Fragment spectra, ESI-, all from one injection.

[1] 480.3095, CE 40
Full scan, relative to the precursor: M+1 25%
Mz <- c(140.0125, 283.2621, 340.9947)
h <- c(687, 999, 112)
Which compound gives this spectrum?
Ion formula probably C23H47NO7P-. This scan alone may not settle the call. Elutes at 6.2 min.

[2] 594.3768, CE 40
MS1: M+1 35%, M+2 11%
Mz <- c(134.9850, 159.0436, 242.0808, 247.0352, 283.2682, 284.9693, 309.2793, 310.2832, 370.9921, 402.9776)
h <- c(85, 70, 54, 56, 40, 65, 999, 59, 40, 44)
ann <- c("C3H4O4P-", NA, "C14H12NO3-", NA, NA, NA, "C20H37O2-", NA, NA, NA)
Best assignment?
Tentatively the lipid LPC 20:1 (C28H56NO7P, [M+HCOO]-). This scan alone may not settle the call. Elutes at 6.3 min.

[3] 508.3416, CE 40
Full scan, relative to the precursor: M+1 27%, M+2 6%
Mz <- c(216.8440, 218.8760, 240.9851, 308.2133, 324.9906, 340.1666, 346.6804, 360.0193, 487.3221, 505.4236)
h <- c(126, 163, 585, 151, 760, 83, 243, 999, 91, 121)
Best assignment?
Ion formula probably C25H51NO7P-. Much of the strong signal is not assigned to this ion. Elutes at 6.4 min.

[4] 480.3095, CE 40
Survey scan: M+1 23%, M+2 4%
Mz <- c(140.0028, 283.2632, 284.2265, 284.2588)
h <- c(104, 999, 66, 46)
ann <- c(NA, "C18H35O2-", NA, "C17H34NO2-")
What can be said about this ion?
Likely the lipid LPE 18:0 (C23H48NO7P, [M-H]-). Elutes at 6.5 min.

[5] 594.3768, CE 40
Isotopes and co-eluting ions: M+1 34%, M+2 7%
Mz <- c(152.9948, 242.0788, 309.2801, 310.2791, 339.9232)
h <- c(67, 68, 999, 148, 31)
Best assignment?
Ion formula C29H57NO9P-; adduct and structure open. Elutes at 6.5 min.

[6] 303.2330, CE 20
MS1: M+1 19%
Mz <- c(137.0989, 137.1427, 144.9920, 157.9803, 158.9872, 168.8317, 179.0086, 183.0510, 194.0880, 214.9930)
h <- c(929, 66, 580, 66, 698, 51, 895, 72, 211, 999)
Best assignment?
Ion formula probably C20H31O2-. Much of the strong signal is not assigned to this ion. Elutes at 6.5 min.

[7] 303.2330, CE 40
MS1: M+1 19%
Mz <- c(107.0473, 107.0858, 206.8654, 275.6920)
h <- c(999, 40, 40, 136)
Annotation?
Ion formula probably C20H31O2-. Much of the strong signal is not assigned to this ion. Elutes at 6.5 min.

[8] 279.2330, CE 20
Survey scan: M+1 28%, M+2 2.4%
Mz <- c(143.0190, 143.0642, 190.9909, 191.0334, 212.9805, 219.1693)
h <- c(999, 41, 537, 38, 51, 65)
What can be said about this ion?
Ion formula probably C18H31O2-. Much of the strong signal is not assigned to this ion. Elutes at 6.6 min.

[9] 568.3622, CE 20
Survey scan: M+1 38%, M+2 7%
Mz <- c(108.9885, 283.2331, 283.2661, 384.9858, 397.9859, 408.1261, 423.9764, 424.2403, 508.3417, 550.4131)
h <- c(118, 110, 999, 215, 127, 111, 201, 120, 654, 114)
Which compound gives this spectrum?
Ion formula C27H55NO9P-; adduct and structure open. Elutes at 6.7 min.

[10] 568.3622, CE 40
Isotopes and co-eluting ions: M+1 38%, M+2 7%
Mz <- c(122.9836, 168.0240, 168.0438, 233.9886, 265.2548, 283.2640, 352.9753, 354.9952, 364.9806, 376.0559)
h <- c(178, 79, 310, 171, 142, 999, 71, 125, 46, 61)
ann <- c(NA, NA, NA, NA, NA, "C18H35O2-", NA, NA, NA, NA)
Annotation?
Tentatively the lipid LPC 18:0 (C26H54NO7P, [M+HCOO]-). This scan alone may not settle the call. Elutes at 6.7 min.

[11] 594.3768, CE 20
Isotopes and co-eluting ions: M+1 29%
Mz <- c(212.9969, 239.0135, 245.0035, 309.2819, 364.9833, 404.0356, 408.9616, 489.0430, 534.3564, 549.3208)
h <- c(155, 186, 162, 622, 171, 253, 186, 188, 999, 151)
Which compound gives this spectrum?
Likely the lipid LPC 20:1 (C28H56NO7P, [M+HCOO]-). Elutes at 6.7 min.

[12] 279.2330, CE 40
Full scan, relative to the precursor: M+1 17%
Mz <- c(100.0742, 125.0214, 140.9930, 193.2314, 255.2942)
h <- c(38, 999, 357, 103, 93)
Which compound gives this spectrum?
Ion formula probably C18H31O2-. Much of the strong signal is not assigned to this ion. Elutes at 6.8 min.

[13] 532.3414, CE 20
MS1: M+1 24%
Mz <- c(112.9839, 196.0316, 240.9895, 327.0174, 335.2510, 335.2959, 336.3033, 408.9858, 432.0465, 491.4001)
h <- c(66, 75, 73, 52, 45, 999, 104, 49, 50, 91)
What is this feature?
Tentatively the lipid LPE 22:2 (C27H52NO7P, [M-H]-). Elutes at 6.8 min.

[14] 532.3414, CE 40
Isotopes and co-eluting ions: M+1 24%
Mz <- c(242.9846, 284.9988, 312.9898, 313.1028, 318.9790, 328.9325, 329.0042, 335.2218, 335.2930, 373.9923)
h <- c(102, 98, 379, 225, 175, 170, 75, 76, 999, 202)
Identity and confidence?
Ion formula probably C27H51NO7P-. Much of the strong signal is not assigned to this ion. Elutes at 6.8 min.

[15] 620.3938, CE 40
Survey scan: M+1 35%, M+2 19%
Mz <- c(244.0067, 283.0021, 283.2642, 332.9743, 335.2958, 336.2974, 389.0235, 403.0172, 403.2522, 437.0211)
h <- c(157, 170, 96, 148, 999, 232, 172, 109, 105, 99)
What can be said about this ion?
Tentatively the lipid LPC 22:2 (C30H58NO7P, [M+HCOO]-). Elutes at 6.8 min.

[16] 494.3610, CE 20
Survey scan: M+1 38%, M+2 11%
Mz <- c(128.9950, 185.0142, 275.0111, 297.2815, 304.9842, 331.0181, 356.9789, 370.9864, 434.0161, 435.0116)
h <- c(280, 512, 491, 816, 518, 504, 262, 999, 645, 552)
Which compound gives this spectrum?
Ion formula C25H53NO6P-; adduct and structure open. This ion alone may not settle the call. Much of the strong signal is not assigned to this ion. Elutes at 6.8 min.

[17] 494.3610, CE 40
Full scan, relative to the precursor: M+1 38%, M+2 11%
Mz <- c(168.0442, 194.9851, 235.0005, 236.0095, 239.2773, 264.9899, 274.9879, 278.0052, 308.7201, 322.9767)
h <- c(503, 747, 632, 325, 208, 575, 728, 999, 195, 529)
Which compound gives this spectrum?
Ion formula C25H53NO6P-; adduct and structure open. This ion alone may not settle the call. Much of the strong signal is not assigned to this ion. Elutes at 6.9 min.

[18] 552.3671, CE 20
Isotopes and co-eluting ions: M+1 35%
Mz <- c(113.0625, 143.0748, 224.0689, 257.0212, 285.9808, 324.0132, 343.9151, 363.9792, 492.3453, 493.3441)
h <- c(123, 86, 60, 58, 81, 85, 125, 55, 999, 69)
ann <- c(NA, NA, "C7H15NO5P-", NA, NA, NA, NA, NA, "C25H51NO6P- (loss of C2H4O2)", NA)
What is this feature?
Ion formula probably C27H55NO8P-. Elutes at 6.9 min.

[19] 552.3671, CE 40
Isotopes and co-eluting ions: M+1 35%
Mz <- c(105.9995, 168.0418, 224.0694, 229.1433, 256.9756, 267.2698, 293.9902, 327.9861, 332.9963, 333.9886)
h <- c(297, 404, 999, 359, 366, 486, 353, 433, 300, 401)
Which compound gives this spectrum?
Ion formula probably C27H55NO8P-. Elutes at 6.9 min.

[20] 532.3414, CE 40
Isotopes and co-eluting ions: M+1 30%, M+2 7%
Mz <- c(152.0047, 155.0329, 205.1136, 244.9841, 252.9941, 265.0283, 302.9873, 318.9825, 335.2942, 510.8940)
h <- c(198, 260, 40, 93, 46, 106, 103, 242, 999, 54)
ann <- c(NA, NA, NA, NA, NA, NA, NA, NA, "C22H39O2-", NA)
Identity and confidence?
Tentatively the lipid LPE 22:2 (C27H52NO7P, [M-H]-). Elutes at 7.0 min.

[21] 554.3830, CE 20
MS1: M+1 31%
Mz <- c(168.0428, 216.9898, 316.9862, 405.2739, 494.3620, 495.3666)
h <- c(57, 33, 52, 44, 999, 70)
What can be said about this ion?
Ion formula C27H57NO8P-; adduct and structure open. Elutes at 7.0 min.

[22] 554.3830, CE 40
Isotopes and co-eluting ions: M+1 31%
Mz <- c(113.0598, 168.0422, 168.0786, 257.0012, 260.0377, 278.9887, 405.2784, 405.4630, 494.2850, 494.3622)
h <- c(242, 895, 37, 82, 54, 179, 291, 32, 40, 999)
ann <- c("C6H9O2-", "C4H11NO4P-", NA, NA, NA, NA, NA, NA, NA, NA)
What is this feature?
Ion formula C27H57NO8P-; adduct and structure open. Class: Glycerophospholipids. Elutes at 7.0 min.

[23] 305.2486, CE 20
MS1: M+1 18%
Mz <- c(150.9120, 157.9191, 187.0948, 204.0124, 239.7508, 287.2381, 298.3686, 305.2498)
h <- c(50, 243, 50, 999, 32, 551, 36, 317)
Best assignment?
Ion formula probably C20H33O2-. Much of the strong signal is not assigned to this ion. Elutes at 7.0 min.

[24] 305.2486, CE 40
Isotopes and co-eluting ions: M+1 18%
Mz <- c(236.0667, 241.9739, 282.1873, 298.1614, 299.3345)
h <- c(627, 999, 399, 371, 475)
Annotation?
Ion formula probably C20H33O2-. Much of the strong signal is not assigned to this ion. Elutes at 7.0 min.

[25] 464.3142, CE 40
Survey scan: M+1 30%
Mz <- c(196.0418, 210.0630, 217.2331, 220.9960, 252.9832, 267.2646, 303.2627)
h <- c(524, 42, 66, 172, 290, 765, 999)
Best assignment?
Ion formula probably C23H47NO6P-. This scan alone may not settle the call. Elutes at 7.0 min.

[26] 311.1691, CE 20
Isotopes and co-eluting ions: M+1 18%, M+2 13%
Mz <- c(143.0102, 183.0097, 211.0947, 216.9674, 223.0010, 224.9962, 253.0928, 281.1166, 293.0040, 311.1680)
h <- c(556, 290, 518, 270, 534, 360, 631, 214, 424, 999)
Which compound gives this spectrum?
Ion formula probably C17H27O3S-. This scan alone may not settle the call. Much of the strong signal is not assigned to this ion. Elutes at 7.2 min.

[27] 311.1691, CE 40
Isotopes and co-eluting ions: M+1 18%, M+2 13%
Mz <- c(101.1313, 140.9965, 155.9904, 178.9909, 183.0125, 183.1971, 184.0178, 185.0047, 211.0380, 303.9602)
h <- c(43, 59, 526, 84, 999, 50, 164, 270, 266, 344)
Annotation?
Ion C17H27O3S-, likely [M-H]- of C17H28O3S; structure open. Much of the strong signal is not assigned to this ion. Elutes at 7.3 min.

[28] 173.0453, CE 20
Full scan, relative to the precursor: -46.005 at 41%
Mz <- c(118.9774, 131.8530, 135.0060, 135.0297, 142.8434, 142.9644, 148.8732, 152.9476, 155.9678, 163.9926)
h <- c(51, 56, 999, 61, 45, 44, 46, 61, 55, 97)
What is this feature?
Ion formula probably C7H9O5-. This scan alone may not settle the call. Much of the strong signal is not assigned to this ion. Elutes at 7.3 min.

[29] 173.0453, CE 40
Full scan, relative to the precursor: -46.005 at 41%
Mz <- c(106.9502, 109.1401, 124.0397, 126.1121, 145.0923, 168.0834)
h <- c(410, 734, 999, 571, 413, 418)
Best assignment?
Ion formula probably C7H9O5-. Much of the strong signal is not assigned to this ion. Elutes at 7.3 min.

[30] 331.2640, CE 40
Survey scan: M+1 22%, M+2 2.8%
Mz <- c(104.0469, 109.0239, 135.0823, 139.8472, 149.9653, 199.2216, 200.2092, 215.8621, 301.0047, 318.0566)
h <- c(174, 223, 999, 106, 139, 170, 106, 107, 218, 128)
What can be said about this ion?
Ion formula C22H35O2-; adduct and structure open. Much of the strong signal is not assigned to this ion. Elutes at 7.4 min.

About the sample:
Instrument: Agilent 6560 Ion Mobility
Sample: run type: pooled QC; method: negative mode, DDA, reversed phase lipidomics; material: Kidney; chromatography: Reversed phase; Thermo Hypersil GOLD aQ (100 x 2.1mm,1.9um)
Title: Hypertonic stress promotes intracellular lipid accumulation via glutamine anaplerosis
